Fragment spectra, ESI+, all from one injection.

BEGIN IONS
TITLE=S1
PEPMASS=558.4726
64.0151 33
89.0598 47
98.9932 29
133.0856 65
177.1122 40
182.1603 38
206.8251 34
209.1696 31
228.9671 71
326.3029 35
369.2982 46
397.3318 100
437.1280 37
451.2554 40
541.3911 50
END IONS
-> Best ion formula, uncertain: C32H64NO6+. This scan alone may not settle the call. Elutes at 15.2 min. CE 23.

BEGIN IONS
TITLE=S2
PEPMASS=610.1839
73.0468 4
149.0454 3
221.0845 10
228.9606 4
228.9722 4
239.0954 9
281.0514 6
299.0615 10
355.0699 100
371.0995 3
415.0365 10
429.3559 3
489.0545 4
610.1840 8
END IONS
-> Likely siloxane background ion. Estimated probability 0.95. Elutes at 14.9 min. CE 23.

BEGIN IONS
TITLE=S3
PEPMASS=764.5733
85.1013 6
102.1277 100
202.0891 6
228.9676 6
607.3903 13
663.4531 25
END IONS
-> No formula scored well. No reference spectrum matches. Elutes at 15.0 min. CE 23.

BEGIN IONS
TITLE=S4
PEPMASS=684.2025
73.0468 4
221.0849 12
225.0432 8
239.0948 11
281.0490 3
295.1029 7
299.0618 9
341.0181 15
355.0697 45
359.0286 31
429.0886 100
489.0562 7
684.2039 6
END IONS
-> Likely siloxane background ion. Estimated probability 0.95. Elutes at 15.1 min. CE 23.

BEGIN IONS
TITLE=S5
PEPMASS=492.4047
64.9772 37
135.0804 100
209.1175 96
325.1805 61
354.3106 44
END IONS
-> Best ion formula, uncertain: C30H54NO4+. This scan alone may not settle the call. Estimated probability 0.69. Elutes at 15.2 min. CE 23.
Peaks:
  209.1175 = C12H17O3+
  135.0804 = C9H11O+

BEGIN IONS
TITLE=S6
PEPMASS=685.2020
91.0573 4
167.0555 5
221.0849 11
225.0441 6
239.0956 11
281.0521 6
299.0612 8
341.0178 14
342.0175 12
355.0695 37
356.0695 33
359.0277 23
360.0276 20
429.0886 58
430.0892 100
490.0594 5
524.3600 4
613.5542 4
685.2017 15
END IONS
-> Likely siloxane background ion. Estimated probability 0.95. The spectrum may be mixed. Elutes at 15.2 min. CE 23.

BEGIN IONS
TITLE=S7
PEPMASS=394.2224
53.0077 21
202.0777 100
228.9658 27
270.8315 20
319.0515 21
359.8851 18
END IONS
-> Best ion formula, uncertain: C21H32NO6+. This scan alone may not settle the call. Elutes at 15.1 min. CE 23.

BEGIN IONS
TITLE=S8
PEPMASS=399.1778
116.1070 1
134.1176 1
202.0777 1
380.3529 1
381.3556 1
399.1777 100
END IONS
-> Best ion formula, uncertain: C21H28NaO6+. Another ion of the same compound would help confirm this. Elutes at 15.1 min. CE 23.

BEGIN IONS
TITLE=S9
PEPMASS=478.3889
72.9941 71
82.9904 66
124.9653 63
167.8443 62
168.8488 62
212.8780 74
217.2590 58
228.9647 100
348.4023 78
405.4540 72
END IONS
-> Best ion formula, uncertain: C29H52NO4+. Some main peaks are unassigned, so the spectrum may be mixed. Elutes at 15.0 min. CE 23.

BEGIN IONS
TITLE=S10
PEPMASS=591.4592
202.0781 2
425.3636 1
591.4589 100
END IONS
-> Best ion formula, uncertain: C34H64NaO6+. This scan alone may not settle the call. Elutes at 15.1 min. CE 23.

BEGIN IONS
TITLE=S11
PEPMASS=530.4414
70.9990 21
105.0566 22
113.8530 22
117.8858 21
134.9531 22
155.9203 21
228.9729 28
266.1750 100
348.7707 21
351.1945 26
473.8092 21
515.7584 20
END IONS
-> Best ion formula, uncertain: C30H60NO6+. This scan alone may not settle the call. Some main peaks are unassigned, so the spectrum may be mixed. Elutes at 15.0 min. CE 23.

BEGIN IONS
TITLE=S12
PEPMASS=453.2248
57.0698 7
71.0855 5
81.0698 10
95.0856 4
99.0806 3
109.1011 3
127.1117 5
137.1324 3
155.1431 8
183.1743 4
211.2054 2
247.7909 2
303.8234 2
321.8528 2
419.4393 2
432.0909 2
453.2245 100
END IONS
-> Tentative formulas, best first: C20H38O9P+ (77% of fragment height); C25H34NaO6+ (77% of fragment height); C22H38KO7+ (77% of fragment height). Top candidate: [M+H]+ of C20H37O9P. If C20H38O9P+: fragments: 211.2054 C14H27O+, 183.1743 C12H23O+, 155.1431 C10H19O+, 137.1324 C10H17+, 127.1117 C8H15O+, 109.1011 C8H13+, 99.0806 C6H11O+, 95.0856 C7H11+, 81.0698 C6H9+, 71.0855 C5H11+, 57.0698 C4H9+. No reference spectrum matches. The spectrum may be mixed. Elutes at 15.2 min. CE 23.

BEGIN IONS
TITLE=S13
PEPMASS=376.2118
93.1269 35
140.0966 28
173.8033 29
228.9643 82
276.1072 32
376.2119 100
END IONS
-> Best ion formula, uncertain: C21H30NO5+. This scan alone may not settle the call. Some main peaks are unassigned, so the spectrum may be mixed. Elutes at 15.1 min. CE 23.

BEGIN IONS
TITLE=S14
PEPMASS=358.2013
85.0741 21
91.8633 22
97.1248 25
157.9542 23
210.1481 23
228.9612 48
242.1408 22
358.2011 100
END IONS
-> Best ion formula, uncertain: C21H28NO4+. This scan alone may not settle the call. Elutes at 15.2 min. CE 23.

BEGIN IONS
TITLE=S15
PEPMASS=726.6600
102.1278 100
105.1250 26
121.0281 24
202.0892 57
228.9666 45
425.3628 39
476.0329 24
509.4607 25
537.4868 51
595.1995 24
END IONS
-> Composition C44H88NO6+; not identified further. This scan alone may not settle the call. Estimated probability 0.91. Elutes at 15.0 min. CE 23.
Peaks:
  537.4868 = C34H65O4+ loss of C10H23NO2
  425.3628 = C26H49O4+
  121.0281 = C7H5O2+

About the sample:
Species: Homo sapiens
Mass spectrometer: Thermo Orbitrap Exploris 240
Material: cultured fibroblast cells
Treatment: HCMV infection (TB40/E-GFP)
Time: 48 hours post infection
Strain: HFF-hTERT fibroblasts
Sample: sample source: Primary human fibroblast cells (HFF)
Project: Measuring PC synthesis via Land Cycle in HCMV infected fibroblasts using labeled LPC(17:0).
